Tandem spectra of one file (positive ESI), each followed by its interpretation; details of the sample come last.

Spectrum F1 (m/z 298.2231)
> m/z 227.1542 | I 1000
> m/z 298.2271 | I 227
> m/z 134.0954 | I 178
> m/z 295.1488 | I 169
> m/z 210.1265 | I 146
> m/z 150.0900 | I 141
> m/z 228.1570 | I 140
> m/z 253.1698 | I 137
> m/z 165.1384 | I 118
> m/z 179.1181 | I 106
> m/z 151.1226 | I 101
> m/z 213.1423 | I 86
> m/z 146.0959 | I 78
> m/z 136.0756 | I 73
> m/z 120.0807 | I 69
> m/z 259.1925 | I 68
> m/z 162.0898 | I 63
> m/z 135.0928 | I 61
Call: Small ions: 165.1384 C10H17N2+. Observed at 3.5 min.

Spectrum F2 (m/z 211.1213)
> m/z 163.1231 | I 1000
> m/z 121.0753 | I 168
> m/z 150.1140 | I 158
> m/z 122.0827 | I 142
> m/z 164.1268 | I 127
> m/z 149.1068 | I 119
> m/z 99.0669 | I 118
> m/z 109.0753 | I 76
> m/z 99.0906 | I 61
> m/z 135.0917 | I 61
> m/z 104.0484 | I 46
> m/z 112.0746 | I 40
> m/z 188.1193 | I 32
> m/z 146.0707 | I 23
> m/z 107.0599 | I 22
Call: Best ion formula, uncertain: C14H15N2+. This scan alone may not settle the call. Observed at 3.5 min.

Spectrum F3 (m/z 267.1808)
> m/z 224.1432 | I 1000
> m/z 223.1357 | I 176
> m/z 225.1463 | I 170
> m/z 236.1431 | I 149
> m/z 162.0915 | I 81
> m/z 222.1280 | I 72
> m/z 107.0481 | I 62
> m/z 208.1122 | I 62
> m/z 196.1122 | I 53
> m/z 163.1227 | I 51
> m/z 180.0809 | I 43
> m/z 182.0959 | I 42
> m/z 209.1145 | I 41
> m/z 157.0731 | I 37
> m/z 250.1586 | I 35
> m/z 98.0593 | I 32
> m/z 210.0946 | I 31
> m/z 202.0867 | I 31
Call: Tentative formulas, best first: C18H23N2+ 0.12. Observed at 3.6 min.

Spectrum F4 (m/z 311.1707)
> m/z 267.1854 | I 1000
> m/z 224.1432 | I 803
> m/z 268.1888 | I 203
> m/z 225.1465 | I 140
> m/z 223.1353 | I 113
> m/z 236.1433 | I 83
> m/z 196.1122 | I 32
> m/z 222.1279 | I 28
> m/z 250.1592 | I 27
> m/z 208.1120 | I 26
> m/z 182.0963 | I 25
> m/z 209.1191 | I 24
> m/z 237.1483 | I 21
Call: Best ion formula, uncertain: C19H23N2O2+. (p = 0.62). Observed at 3.6 min.
Annotated peaks: 224.1432 = C16H18N+; 236.1433 = C17H18N+; 267.1854 = C18H23N2+

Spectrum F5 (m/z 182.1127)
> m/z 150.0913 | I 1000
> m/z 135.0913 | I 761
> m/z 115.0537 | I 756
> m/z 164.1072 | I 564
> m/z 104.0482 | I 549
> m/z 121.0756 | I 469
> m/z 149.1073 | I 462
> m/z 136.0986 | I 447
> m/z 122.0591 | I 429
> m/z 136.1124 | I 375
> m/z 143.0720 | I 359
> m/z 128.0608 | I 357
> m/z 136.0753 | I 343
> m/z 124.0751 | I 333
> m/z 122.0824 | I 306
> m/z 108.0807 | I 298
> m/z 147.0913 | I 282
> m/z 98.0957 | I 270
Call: Small ions: 98.0957 C6H12N+. Observed at 3.6 min.

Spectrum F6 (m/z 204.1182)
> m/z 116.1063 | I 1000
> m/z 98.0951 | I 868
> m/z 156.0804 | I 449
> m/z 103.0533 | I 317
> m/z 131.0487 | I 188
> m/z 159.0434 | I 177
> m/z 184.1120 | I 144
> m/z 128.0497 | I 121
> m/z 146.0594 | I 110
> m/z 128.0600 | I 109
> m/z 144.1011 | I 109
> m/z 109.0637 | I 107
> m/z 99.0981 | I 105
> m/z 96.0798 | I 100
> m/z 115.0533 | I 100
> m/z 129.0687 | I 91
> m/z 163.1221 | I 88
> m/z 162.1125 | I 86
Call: Neutral losses: HF to 184.1120. Observed at 3.7 min.

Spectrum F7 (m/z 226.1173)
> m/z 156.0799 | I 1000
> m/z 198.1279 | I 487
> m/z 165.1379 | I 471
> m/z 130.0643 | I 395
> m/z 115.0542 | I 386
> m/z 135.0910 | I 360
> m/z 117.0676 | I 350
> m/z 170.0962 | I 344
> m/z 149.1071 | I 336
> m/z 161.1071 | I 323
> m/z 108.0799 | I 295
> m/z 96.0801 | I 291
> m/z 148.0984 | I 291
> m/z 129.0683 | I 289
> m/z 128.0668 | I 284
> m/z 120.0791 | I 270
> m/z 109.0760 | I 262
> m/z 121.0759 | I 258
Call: Small ions: 109.0760 C6H9N2+. Observed at 3.9 min.

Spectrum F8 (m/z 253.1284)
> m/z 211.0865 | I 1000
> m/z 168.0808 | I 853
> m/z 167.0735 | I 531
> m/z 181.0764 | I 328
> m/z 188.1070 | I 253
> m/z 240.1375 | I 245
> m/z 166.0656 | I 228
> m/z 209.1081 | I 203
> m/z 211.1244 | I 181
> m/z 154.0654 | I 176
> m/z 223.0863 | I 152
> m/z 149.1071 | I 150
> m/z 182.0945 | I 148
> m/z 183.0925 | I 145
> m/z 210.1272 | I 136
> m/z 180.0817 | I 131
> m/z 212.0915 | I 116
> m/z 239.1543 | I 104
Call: Best ion formula, uncertain: C16H17N2O+. (p = 0.61). Observed at 3.9 min.
Annotated peaks: 149.1071 = C9H13N2+; 154.0654 = C11H8N+; 166.0656 = C12H8N+; 168.0808 = C12H10N+; 180.0817 = C13H10N+; 181.0764 = C12H9N2+; 182.0945 = C13H12N+; 183.0925 = C12H11N2+; 188.1070 = C12H14NO+; 209.1081 = C14H13N2+; 210.1272 = C15H16N+; 211.0865 = C13H11N2O+; 223.0863 = C14H11N2O+

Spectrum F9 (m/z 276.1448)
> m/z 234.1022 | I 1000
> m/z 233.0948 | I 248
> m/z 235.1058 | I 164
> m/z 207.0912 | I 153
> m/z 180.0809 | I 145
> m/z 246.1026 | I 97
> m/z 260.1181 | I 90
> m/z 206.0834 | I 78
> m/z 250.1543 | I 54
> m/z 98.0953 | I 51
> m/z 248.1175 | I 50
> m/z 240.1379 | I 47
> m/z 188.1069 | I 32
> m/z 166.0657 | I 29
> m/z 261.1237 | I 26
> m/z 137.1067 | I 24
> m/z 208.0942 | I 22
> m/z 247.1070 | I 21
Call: Likely calcium adduct ion: CaC12H25N2ONa+. (p = 0.65). Observed at 3.9 min.

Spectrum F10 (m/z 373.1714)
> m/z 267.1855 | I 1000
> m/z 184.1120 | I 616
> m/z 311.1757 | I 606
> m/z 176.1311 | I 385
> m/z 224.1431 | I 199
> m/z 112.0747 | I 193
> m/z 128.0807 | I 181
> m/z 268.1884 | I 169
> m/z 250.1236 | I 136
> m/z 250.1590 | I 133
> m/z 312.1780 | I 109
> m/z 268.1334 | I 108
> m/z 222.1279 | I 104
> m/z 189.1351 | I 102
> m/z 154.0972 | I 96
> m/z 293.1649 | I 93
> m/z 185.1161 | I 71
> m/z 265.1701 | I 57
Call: Likely calcium adduct ion: CaC17H33O4S+. (p = 0.59). Observed at 3.9 min.

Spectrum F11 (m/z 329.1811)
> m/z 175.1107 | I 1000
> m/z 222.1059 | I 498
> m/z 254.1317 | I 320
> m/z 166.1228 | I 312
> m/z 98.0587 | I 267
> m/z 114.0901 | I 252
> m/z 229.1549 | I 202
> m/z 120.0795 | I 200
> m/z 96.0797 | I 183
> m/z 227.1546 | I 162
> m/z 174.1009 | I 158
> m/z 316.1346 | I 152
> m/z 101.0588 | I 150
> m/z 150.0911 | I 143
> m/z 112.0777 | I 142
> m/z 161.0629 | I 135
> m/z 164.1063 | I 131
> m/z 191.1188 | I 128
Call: No annotation. Observed at 4.0 min.

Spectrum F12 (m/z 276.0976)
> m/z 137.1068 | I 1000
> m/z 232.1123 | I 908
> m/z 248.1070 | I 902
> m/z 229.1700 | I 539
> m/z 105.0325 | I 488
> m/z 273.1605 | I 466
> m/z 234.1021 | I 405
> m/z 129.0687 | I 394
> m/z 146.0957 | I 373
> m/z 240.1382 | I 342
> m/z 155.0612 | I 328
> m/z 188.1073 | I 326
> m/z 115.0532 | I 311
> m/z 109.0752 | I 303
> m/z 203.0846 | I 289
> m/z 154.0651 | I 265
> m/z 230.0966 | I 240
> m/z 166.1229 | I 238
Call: Likely calcium adduct ion: CaC13H20N2S+. (p = 0.56). Observed at 4.0 min.

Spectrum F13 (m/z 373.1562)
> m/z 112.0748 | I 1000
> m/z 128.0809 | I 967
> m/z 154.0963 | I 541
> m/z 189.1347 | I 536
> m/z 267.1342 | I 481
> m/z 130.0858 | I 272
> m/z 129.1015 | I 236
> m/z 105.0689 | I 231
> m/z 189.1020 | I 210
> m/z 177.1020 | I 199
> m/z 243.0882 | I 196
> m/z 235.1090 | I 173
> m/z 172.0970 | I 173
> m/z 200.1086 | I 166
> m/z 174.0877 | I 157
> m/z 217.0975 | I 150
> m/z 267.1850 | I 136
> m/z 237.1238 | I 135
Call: Tentative formulas, best first: C20H25N2O3S+ 0.57. The first would be C20H24N2O3S as [M+H]+. If C20H25N2O3S+: assigned ions: 267.1850 C18H23N2+, 267.1342 C18H19O2+, 243.0882 C17H11N2+, 200.1086 C10H18NOS+, 189.1020 C11H13N2O+, 177.1020 C10H13N2O+, 172.0970 C8H14NO3+, 129.1015 C6H13N2O+, 112.0748 C6H10NO+, 105.0689 C8H9+. Observed at 4.1 min.

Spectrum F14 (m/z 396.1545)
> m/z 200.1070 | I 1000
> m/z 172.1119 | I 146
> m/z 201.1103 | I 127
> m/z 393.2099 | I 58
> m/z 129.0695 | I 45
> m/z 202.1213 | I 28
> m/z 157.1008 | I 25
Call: Tentative formulas, best first: C24H23NNaO3+ 0.59; C19H27NO6P+ 0.15; C21H22N3O5+ 0.14. The first would be C24H23NO3 as [M+Na]+. If C24H23NNaO3+: fragment formulas: 200.1070 C13H14NO+, 172.1119 C12H14N+. Observed at 4.1 min.

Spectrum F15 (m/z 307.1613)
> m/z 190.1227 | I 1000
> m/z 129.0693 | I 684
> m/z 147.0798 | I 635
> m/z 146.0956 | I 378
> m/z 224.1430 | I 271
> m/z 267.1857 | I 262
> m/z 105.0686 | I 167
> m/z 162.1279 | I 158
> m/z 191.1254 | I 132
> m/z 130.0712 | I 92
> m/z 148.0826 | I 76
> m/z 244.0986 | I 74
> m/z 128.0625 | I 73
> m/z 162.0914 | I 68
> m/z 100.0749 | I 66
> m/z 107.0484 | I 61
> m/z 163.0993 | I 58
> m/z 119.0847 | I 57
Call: Best ion formula, uncertain: C16H23N2O4+. This ion alone may not settle the call. (p = 0.56). Observed at 4.1 min.
Annotated peaks: 100.0749 = C5H10NO+; 105.0686 = C8H9+; 107.0484 = C7H7O+; 119.0847 = C9H11+; 146.0956 = C10H12N+; 147.0798 = C10H11O+; 162.0914 = C10H12NO+; 162.1279 = C11H16N+; 190.1227 = C12H16NO+

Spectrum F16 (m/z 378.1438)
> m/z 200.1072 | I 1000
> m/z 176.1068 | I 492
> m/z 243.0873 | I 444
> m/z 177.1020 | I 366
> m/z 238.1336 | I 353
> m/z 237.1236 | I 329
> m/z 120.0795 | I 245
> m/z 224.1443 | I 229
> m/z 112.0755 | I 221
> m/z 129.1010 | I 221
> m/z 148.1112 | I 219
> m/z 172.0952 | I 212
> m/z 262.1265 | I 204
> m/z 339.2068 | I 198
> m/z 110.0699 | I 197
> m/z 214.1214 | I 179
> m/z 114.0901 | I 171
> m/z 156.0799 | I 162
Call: Neutral losses: C2H8NO4P to 237.1236. Tentative formulas, best first: C21H20N3O4+ 0.11. Observed at 4.1 min.

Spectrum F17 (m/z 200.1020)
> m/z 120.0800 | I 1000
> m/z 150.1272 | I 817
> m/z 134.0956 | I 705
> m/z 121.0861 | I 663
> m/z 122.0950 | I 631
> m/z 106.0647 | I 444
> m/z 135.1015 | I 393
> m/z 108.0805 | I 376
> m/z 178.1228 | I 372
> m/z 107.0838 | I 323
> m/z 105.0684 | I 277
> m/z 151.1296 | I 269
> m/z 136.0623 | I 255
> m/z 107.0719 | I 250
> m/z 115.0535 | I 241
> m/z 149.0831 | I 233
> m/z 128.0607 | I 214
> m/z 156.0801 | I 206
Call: No confident match or formula. Observed at 4.2 min.

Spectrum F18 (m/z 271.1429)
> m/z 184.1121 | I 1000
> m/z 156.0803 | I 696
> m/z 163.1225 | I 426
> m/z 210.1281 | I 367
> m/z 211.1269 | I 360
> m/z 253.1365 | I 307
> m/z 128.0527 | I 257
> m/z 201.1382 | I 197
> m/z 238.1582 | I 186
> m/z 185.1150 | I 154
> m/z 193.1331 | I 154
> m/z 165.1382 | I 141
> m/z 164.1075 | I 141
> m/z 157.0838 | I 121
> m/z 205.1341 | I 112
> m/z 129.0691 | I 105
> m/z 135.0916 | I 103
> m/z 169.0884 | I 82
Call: Tentative formulas, best first: C16H19N2O2+ 0.59. The first would be C16H18N2O2 as [M+H]+. If C16H19N2O2+: assigned ions: 210.1281 C15H16N+, 205.1341 C12H17N2O+, 201.1382 C13H17N2+, 184.1121 C13H14N+, 164.1075 C10H14NO+, 163.1225 C10H15N2+, 156.0803 C11H10N+, 135.0916 C8H11N2+. Observed at 4.2 min.

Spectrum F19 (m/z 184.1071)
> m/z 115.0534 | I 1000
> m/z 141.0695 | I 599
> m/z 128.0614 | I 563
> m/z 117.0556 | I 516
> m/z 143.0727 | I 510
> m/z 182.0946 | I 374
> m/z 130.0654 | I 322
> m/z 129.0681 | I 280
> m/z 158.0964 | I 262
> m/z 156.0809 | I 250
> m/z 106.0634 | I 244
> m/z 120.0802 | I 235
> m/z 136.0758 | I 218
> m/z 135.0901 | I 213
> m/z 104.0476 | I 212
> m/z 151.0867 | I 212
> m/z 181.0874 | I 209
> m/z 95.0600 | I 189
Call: No annotation. Observed at 4.3 min.

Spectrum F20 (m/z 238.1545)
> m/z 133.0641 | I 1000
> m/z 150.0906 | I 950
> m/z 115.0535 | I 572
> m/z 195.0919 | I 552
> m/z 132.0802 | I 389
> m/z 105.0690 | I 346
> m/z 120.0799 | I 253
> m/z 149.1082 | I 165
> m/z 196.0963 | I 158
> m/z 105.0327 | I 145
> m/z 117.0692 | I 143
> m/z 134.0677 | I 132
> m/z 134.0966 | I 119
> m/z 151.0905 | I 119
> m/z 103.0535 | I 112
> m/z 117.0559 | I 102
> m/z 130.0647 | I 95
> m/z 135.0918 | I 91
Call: Tentative formulas, best first: C12H20N3O2+ 0.09. Observed at 4.3 min.

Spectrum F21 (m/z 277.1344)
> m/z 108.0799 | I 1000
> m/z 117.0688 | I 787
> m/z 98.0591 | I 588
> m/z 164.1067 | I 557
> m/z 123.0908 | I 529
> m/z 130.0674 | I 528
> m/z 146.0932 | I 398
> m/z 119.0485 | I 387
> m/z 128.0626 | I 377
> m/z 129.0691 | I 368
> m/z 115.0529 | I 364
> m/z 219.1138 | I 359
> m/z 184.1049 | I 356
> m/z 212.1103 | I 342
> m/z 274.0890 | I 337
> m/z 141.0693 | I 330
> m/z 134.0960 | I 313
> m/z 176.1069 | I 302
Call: Tentative formulas, best first: C15H21N2OS+ 0.32. Observed at 4.4 min.

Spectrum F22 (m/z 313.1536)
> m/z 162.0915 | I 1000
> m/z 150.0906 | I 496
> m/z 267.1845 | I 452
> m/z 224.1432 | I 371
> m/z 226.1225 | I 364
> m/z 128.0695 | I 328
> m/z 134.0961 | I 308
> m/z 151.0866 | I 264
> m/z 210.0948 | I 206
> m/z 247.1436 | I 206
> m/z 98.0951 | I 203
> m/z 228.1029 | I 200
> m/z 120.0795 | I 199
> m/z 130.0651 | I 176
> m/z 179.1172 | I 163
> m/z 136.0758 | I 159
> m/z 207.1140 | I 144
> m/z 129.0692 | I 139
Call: Small ions: 98.0951 C6H12N+. Observed at 4.4 min.

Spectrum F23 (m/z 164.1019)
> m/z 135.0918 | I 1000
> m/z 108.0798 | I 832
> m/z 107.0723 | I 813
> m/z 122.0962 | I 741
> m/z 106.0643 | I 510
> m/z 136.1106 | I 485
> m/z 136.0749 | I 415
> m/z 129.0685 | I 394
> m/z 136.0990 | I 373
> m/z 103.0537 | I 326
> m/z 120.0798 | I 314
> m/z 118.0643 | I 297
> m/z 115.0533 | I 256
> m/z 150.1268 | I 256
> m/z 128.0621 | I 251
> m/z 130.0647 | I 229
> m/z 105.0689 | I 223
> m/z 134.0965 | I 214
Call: No confident match or formula. Observed at 4.4 min.

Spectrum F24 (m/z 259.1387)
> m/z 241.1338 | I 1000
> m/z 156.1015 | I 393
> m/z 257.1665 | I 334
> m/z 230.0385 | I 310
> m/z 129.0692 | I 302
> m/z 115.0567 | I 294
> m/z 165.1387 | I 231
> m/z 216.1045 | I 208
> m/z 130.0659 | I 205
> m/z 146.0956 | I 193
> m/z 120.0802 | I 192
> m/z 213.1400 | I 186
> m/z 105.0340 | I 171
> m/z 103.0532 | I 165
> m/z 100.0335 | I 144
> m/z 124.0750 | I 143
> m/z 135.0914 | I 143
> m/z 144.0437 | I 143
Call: Unknown. Observed at 4.4 min.

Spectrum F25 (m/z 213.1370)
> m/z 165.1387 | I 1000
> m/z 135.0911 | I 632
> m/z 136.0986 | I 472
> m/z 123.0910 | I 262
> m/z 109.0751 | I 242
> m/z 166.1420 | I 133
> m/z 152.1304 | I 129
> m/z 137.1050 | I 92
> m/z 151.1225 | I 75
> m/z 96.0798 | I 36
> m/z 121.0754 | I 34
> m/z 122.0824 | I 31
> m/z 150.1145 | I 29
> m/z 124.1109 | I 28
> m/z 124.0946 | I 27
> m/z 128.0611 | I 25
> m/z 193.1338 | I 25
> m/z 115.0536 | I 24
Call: Best ion formula, uncertain: C14H17N2+. (p = 0.67). Observed at 4.5 min.
Annotated peaks: 109.0751 = C6H9N2+; 123.0910 = C7H11N2+; 135.0911 = C8H11N2+; 137.1050 = C8H13N2+

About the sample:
Species: Photorhabdus or Xenorhabdus
Acquired on: impact
Preparation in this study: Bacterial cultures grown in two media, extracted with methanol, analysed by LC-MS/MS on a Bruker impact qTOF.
Method: Bruker impact qTOF LC-MS/MS
Extract: methanol
Material: bacterial culture extract
Data set: PhotoXeno Thai screen
